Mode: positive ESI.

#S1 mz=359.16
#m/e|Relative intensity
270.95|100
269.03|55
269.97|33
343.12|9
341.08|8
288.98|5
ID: Tentative composition C17H24N2NaO5+. The call may need more than this one scan. RT = 0.3 min

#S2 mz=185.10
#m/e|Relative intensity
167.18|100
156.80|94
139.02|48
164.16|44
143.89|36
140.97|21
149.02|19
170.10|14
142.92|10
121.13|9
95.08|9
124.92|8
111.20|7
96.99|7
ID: Tentative composition C13H13O+. The call may need more than this one scan. RT = 13.8 min

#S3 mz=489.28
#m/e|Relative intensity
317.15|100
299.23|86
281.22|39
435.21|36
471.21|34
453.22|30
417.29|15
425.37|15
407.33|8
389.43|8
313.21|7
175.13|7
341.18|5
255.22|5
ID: Tentative composition C28H41O7+. The call may need more than this one scan. RT = 16.7 min

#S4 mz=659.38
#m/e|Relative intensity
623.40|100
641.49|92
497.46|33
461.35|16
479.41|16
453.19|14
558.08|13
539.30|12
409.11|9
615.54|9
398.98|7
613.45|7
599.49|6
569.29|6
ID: Tentative composition C35H56NaO10+. The call may need more than this one scan. RT = 16.8 min

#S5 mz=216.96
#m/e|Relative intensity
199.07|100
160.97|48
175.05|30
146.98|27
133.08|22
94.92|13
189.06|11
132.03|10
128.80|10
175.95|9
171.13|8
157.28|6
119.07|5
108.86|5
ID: Tentative composition C6H6BrN2O2+. The call may need more than this one scan. RT = 17.2 min

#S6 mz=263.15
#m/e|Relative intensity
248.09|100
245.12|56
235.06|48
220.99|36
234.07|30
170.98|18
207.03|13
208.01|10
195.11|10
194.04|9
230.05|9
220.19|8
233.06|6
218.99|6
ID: Tentative composition C12H23O6+. The call may need more than this one scan. RT = 19.4 min

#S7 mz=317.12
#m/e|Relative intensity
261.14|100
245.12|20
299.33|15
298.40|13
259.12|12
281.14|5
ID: Tentative composition C14H21O8+. The call may need more than this one scan. RT = 20.5 min

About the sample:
Species: Withania somnifera
Acquired on: LTQ
Study design: Chromatography fractions from botanical extracts with demonstrated antioxidant activity in a DPPH assay were analysed by LC-MS/MS for molecular networking and dereplication in an undergraduate course. The runs cover several medicinal plant species.
Preparation in this study: Botanical extracts fractionated by chromatography, selected by DPPH antioxidant assay; LC-MS/MS on an LTQ instrument.
Material: aerial parts
Method: LTQ LC-MS/MS
Project: Incorporating LC-MS/MS Analysis and the Dereplication of Natural Product Samples into an Upper-Division Undergraduate Laboratory Course
Keywords: Botanicals, Antioxidants
Repository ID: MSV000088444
